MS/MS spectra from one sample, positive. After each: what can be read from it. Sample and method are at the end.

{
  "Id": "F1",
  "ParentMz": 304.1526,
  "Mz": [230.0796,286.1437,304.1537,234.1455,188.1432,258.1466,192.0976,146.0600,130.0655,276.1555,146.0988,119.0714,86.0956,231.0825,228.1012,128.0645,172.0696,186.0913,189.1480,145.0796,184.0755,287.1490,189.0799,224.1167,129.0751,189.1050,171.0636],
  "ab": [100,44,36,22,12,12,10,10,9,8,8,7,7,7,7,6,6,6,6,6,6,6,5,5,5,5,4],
  "annotation": ["C13H12NO3+ (C4H10O lost)","C17H20NO3+ (H2O lost)","C17H22NO4+ precursor","","C13H18N+","C16H20NO2+ (CH2O2 lost)","","C9H8NO+","C9H8N+","C16H22NO3+ (CO lost)","","C5H11O3+","C5H12N+","","C14H14NO2+ (C3H8O2 lost)","","","C12H12NO+","","","C12H10NO+","","","","","","C8H11O4+"]
}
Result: C17H22NO4+; most likely C17H21NO4 as [M+H]+. No structure assigned. Confidence 0.83. Elutes at 185 s.

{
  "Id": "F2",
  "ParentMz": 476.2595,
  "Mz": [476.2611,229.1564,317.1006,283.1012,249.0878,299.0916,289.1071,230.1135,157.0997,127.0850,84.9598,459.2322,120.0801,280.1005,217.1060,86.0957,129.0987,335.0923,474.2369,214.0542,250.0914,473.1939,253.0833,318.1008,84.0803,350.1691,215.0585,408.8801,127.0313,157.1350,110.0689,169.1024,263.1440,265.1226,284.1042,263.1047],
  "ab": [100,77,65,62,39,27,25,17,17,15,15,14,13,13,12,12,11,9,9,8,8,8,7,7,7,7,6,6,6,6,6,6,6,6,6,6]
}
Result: Mass differences fit NH3 to 459.2322. Fragments with one fitting formula: 86.0957 C5H12N+, 84.0803 C5H10N+. Elutes at 100 s.

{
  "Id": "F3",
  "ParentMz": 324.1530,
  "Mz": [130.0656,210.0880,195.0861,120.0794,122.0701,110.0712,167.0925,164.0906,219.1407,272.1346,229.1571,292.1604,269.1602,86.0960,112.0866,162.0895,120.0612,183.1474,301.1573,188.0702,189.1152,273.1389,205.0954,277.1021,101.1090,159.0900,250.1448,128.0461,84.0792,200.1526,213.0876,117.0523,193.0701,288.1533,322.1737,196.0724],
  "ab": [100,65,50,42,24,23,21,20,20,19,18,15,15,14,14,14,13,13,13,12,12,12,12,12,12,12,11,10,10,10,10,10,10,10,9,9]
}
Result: Fragments with one fitting formula: 86.0960 C5H12N+, 84.0792 C5H10N+. Tentative formulas, best first: C15H22N3O5+ (80% of fragment height). Elutes at 56 s.

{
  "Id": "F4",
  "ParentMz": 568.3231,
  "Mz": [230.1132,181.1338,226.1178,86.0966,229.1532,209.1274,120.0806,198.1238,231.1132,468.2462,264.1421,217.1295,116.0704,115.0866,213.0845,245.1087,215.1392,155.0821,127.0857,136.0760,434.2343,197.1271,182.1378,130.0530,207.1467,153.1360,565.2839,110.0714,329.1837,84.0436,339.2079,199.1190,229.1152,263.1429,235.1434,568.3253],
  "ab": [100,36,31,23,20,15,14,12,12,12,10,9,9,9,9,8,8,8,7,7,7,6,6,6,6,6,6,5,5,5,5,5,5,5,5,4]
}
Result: Fragments with one fitting formula: 120.0806 C8H10N+, 116.0704 C5H10NO2+, 115.0866 C5H11N2O+, 86.0966 C5H12N+. Elutes at 164 s.

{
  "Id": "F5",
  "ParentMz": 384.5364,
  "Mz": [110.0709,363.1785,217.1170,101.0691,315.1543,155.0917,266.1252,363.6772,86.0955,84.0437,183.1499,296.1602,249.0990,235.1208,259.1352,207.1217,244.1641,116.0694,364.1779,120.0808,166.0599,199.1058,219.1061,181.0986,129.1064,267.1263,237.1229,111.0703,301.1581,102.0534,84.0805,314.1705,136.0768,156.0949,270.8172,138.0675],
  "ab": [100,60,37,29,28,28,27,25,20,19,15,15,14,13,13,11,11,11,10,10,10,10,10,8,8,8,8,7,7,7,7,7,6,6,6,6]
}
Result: Fragments with one fitting formula: 120.0808 C8H10N+, 116.0694 C5H10NO2+, 102.0534 C4H8NO2+, 101.0691 C4H9N2O+, 86.0955 C5H12N+, 84.0805 C5H10N+. Elutes at 138 s.

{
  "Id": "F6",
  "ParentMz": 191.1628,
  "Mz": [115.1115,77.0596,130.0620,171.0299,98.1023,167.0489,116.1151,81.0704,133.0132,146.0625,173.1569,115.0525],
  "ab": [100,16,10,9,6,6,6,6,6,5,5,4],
  "annotation": ["C7H15O+ (C3H8O2 lost)","C3H9O2+","","","","","","C6H9+","","","",""]
}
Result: C10H23O3+; most likely C10H22O3 as [M+H]+. No structure assigned. A better scan would help confirm this. Confidence 0.91. Elutes at 186 s.

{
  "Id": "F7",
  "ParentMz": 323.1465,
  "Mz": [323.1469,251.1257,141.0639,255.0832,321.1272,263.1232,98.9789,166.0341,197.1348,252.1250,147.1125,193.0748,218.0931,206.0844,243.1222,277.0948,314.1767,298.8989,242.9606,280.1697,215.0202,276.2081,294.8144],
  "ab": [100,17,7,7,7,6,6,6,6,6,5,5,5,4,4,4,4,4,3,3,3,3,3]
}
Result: Best ion formula, uncertain: C15H24NaO6+. This ion alone may not settle the call. Elutes at 227 s.

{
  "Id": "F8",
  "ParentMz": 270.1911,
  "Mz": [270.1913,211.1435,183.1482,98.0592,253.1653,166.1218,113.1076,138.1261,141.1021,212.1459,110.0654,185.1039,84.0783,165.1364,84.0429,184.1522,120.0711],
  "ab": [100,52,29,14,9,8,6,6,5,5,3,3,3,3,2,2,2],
  "annotation": ["C12H24N5O2+ precursor","C11H19N2O2+ (CH5N3 lost)","C10H19N2O+ (C2H5N3O lost)","C5H8NO+","C12H21N4O2+ (NH3 lost)","C10H16NO+","C6H13N2+","C9H16N+","C7H13N2O+","","","C7H13N4O2+ (C5H11N lost)","","C10H17N2+","","",""]
}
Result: Tentatively cyclo(L-Leu-Arg), CC(C)CC1NC(=O)C(CCCNC(=N)N)NC1=O or a related isomer (C12H23N5O2, [M+H]+). Confidence 0.51. Elutes at 42 s.
Chance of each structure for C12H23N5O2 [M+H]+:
  0.44 cyclo(L-Leu-Arg), CC(C)CC1NC(=O)C(CCCNC(=N)N)NC1=O
  0.07 CCC(C)C1NC(=O)C(CCCNC(=N)N)NC1=O (in silico)
  0.49 none of these

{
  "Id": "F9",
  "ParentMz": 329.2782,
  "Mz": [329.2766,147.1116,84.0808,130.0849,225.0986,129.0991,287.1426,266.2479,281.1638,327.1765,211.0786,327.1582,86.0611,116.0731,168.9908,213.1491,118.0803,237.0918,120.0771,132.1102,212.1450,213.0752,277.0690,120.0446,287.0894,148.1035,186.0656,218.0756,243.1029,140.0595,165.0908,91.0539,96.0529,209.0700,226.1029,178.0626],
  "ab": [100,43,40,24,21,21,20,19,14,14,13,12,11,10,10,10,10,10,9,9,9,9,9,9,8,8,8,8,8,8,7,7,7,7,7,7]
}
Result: The ion is C18H37N2O3+. A better scan would help confirm this. Elutes at 199 s.

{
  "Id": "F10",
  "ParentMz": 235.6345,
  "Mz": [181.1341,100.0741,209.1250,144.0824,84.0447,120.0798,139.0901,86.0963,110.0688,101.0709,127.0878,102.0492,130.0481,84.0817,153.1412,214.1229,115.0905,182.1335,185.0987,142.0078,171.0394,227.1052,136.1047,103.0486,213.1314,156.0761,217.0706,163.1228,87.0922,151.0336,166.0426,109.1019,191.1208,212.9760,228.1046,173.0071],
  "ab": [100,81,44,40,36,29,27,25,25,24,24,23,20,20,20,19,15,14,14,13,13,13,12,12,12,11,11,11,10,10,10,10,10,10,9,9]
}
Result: No annotation. Elutes at 126 s.

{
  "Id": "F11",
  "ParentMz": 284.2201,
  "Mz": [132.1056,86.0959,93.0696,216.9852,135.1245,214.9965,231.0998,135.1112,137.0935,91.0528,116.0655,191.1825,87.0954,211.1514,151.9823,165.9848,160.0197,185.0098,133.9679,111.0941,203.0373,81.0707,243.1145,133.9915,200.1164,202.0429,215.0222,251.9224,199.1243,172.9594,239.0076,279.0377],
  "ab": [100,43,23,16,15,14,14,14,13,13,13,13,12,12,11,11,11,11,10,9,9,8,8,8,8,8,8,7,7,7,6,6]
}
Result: Best ion formula, uncertain: C16H30NO3+. Some main peaks are unassigned, so the spectrum may be mixed. Elutes at 250 s.

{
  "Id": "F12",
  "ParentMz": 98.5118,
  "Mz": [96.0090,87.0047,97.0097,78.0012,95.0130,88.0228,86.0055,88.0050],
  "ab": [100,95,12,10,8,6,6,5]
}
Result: No annotation. Elutes at 603 s.

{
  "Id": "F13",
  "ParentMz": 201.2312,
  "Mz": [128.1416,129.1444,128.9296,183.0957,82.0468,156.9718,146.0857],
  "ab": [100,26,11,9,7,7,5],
  "annotation": ["C8H18N+ (C4H11N lost)","","","","","",""]
}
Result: C12H29N2+; most likely C12H28N2 as [M+H]+. No structure assigned. A better scan would help confirm this. Confidence 0.90. Elutes at 599 s.
Chance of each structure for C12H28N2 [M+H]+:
  0.12 N,N,N',N'-tetraethylbutane-1,4-diamine, CCN(CC)CCCCN(CC)CC
  0.88 none of these

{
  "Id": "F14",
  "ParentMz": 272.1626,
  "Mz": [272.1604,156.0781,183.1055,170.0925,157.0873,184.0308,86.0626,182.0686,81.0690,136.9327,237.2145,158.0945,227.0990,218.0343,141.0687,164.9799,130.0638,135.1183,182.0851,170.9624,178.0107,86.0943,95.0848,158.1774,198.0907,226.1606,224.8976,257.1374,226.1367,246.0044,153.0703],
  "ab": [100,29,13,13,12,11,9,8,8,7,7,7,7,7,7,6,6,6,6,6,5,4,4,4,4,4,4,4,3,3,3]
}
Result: Best ion formula, uncertain: C17H22NO2+. A better scan would help confirm this. Elutes at 273 s.

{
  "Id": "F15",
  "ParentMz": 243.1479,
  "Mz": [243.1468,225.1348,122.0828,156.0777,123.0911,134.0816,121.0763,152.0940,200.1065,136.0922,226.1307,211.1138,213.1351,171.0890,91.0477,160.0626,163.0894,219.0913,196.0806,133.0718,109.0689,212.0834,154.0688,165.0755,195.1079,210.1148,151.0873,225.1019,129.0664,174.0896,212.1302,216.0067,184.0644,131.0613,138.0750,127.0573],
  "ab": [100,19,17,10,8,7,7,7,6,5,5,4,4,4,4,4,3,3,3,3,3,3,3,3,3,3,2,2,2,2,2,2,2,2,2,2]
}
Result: Best ion formula, uncertain: C15H19N2O+. A better scan would help confirm this. Elutes at 184 s.

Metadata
Organism or sample type: Escherichia coli
Mass spectrometer: maXis 4G
Study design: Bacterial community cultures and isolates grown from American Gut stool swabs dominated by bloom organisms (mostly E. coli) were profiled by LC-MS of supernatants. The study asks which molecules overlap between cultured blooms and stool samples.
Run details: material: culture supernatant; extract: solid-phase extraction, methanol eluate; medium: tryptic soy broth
Data set: AMG Bloom Attack
Tags: bacteria, cultures, bloom
